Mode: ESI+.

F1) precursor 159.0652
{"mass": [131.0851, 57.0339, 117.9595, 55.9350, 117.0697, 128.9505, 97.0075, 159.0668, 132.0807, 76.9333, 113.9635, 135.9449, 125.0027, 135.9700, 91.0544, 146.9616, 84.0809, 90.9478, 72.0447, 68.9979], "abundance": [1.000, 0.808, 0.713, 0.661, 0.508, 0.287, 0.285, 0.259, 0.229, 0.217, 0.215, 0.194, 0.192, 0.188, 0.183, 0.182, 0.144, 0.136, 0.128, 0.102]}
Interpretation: Low-mass fragments fit 91.0544 C7H7+, 57.0339 C3H5O+. Elutes at 3.2 min.

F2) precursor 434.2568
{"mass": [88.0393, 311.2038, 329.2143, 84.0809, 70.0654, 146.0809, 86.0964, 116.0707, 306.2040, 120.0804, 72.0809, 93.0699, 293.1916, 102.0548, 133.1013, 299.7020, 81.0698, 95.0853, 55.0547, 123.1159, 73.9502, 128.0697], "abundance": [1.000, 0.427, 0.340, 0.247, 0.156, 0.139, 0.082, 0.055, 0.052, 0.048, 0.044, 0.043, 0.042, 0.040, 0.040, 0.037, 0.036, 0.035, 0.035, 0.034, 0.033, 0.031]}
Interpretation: Ranked ion formulas (unconfirmed): C21H40NO6S+ (score 0.76, explains 91%). If right, neutral C21H39NO6S, [M+H]+. Assuming C21H40NO6S+: assigned ions: 329.2143 C18H33O3S+, 311.2038 C18H31O2S+, 146.0809 C6H12NO3+, 120.0804 C8H10N+, 116.0707 C5H10NO2+, 102.0548 C4H8NO2+, 93.0699 C7H9+, 88.0393 C3H6NO2+, 86.0964 C5H12N+, 84.0809 C5H10N+, 72.0809 C4H10N+, 70.0654 C4H8N+. Elutes at 3.1 min.

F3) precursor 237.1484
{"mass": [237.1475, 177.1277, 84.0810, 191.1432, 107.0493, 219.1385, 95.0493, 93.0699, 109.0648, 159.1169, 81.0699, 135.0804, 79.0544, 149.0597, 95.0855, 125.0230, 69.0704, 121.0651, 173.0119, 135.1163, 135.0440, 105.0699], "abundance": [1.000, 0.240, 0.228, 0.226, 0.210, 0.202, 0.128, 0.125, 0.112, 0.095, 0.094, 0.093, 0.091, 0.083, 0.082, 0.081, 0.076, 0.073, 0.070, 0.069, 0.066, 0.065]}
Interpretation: Neutral losses: H2O to 219.1385, CH2O2 to 191.1432, C2H4O2 to 177.1277. Low-mass fragments fit 159.1169 C12H15+, 135.1163 C10H15+, 135.0804 C9H11O+, 121.0651 C8H9O+, 109.0648 C7H9O+, 107.0493 C7H7O+, 105.0699 C8H9+, 95.0855 C7H11+, 95.0493 C6H7O+, 93.0699 C7H9+, 84.0810 C5H10N+, 81.0699 C6H9+, 79.0544 C6H7+, 69.0704 C5H9+. Elutes at 3.1 min.

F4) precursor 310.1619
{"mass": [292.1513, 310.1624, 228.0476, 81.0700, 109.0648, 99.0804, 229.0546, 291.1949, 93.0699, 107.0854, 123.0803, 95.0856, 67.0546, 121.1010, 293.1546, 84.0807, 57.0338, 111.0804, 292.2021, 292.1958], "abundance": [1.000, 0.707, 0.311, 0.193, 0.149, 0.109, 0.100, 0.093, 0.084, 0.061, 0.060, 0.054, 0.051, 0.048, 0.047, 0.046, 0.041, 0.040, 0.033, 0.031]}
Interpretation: Ion C14H25NNaO5+, likely [M+Na]+ of C14H25NO5; structure open. Another ion of the same compound would help confirm this. Elutes at 3.1 min.
Peak assignments: 310.1624 = C14H25NNaO5+ precursor; 292.1513 = C14H23NNaO4+; 123.0803 = C8H11O+; 121.1010 = C9H13+; 109.0648 = C7H9O+; 107.0854 = C8H11+; 99.0804 = C6H11O+; 95.0856 = C7H11+; 93.0699 = C7H9+; 84.0807 = C5H10N+; 81.0700 = C6H9+; 67.0546 = C5H7+; 57.0338 = C3H5O+

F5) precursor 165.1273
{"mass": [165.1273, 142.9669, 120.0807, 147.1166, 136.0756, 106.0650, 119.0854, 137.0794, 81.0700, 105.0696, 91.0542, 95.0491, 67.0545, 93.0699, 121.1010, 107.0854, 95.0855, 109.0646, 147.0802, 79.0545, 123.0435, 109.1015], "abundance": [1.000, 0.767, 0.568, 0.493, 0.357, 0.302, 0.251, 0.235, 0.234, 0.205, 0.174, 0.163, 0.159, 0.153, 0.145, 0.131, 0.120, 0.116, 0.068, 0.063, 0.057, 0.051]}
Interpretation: Neutral losses: H2O to 147.1166, C2H6O to 119.0854, C4H8 to 109.0646. Low-mass fragments fit 147.1166 C11H15+, 121.1010 C9H13+, 120.0807 C8H10N+, 119.0854 C9H11+, 109.1015 C8H13+, 109.0646 C7H9O+, 107.0854 C8H11+, 106.0650 C7H8N+, 105.0696 C8H9+, 95.0855 C7H11+, 95.0491 C6H7O+, 93.0699 C7H9+, 91.0542 C7H7+, 81.0700 C6H9+, 79.0545 C6H7+, 67.0545 C5H7+. Elutes at 3.1 min.

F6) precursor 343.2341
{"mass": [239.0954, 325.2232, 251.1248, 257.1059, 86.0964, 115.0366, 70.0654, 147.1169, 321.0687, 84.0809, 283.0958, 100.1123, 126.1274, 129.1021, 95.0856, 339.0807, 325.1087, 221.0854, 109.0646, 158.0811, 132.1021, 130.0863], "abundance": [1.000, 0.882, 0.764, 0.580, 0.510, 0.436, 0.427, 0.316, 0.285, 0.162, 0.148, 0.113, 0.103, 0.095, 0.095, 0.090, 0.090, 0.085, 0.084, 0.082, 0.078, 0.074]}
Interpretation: Neutral losses: H2O to 325.2232. Low-mass fragments fit 158.0811 C7H12NO3+, 147.1169 C11H15+, 132.1021 C6H14NO2+, 130.0863 C6H12NO2+, 129.1021 C6H13N2O+, 126.1274 C8H16N+, 109.0646 C7H9O+, 100.1123 C6H14N+, 95.0856 C7H11+, 86.0964 C5H12N+, 84.0809 C5H10N+, 70.0654 C4H8N+. Elutes at 3.1 min.

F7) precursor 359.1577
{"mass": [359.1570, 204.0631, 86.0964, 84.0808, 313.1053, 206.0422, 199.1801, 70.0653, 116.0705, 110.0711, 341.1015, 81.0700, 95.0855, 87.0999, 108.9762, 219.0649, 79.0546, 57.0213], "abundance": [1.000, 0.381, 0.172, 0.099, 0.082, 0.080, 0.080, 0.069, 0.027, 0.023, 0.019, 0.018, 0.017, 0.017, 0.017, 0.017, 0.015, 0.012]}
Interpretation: Ion C17H24N2NaO5+, likely [M+Na]+ of C17H24N2O5; structure open. This scan alone may not settle the call. Elutes at 3.2 min.
Peak assignments: 359.1570 = C17H24N2NaO5+ precursor; 313.1053 = C16H18NaO5+; 219.0649 = C12H11O4+; 206.0422 = C8H9NNaO4+; 204.0631 = C9H11NNaO3+; 116.0705 = C5H10NO2+; 95.0855 = C7H11+; 86.0964 = C5H12N+; 84.0808 = C5H10N+; 81.0700 = C6H9+; 70.0653 = C4H8N+

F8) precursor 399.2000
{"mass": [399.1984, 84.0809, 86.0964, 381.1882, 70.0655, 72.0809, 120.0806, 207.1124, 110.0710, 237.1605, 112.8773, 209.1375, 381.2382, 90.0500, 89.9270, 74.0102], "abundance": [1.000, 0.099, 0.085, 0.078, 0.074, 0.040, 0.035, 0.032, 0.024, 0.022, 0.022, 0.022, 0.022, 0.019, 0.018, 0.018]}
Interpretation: Low-mass fragments fit 120.0806 C8H10N+, 110.0710 C5H8N3+, 86.0964 C5H12N+, 84.0809 C5H10N+, 72.0809 C4H10N+, 70.0655 C4H8N+. Ranked ion formulas (unconfirmed): C19H28N4NaO4+ (score 0.15, explains 76%). Elutes at 3.2 min.

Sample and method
Species: Mus musculus
MS platform: Q Exactive
Treatment: BBS (control)
Extract: methanol-water (1:1)
Latitude and longitude as deposited: 42.06 N, 87.67 W
Strain: C57BL/6N
Time: post stress
Method: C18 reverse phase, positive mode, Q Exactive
Material: stool
Sleep: sleep deprivation
Dataset: ONR Primary - Stool
